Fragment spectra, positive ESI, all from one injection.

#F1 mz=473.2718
**medium [5-25%]** 70.066 [C4H8N+],115.087 [C5H11N2O+],179.076
**tall [above 25% of base peak]** 72.081 [C4H10N+],86.096 [C5H12N+],87.055 [C3H7N2O+],143.081 [C6H11N2O2+],178.072 [C7H8N5O+],186.124 [C8H16N3O2+],257.125 [C10H17N4O4+]
-> Ion formula probably C20H37N6O7+. Another ion of the same compound would help confirm this. Observed at 1.2 min.

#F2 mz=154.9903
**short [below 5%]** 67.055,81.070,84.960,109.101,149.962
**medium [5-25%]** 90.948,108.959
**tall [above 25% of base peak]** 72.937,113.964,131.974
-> Likely inorganic or metal-containing ion. Observed at 1.2 min.

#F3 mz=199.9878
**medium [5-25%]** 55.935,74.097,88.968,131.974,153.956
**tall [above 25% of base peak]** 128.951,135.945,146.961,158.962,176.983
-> Likely inorganic or metal-containing ion. Observed at 1.2 min.
